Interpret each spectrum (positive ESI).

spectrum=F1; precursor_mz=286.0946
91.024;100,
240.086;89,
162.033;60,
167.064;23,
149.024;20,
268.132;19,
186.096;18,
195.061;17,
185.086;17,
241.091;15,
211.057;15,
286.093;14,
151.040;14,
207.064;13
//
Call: Unassigned. Observed at 63 s.

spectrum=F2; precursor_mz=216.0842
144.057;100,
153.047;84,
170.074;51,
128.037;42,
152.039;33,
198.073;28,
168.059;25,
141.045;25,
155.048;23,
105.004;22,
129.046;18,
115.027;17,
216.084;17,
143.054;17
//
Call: Losses from the precursor: H2O to 198.073. Observed at 94 s.

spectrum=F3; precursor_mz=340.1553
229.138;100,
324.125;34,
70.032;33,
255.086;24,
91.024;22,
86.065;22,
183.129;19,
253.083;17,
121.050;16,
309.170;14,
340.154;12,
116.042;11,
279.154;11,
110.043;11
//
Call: Ion formula probably C20H22NO4+. Some main peaks are unassigned, so the spectrum may be mixed. Observed at 166 s.

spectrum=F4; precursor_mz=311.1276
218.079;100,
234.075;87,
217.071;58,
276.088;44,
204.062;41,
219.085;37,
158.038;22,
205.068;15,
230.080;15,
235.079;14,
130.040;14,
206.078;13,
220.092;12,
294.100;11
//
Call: Losses from the precursor: NH3 to 294.100. Low-mass fragments fit 130.040 C7H4N3+. Observed at 167 s.

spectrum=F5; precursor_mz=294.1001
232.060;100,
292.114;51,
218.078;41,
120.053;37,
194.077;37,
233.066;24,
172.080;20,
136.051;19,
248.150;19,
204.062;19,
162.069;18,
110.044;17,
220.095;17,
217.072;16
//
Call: Unknown. Observed at 174 s.

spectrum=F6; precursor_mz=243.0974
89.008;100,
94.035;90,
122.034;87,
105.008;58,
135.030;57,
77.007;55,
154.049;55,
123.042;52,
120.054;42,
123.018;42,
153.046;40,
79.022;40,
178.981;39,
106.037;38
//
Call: Low-mass fragments fit 122.034 C5H4N3O+. Observed at 175 s.

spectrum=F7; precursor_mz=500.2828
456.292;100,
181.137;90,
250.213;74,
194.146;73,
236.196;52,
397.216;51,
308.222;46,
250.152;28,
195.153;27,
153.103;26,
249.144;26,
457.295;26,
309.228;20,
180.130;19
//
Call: Losses from the precursor: CO2 to 456.292. Low-mass fragments fit 153.103 C8H13N2O+. Observed at 178 s.

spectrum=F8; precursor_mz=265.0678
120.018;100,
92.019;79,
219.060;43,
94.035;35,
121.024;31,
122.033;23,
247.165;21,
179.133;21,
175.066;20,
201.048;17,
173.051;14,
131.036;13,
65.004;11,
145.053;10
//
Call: No annotation. Observed at 182 s.

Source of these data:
Species: Agaricus semotus
MS platform: impact HD
Run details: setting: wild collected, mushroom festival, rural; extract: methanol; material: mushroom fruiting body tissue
Dataset: Mount Pisgah Mushrooms 2019 Samples
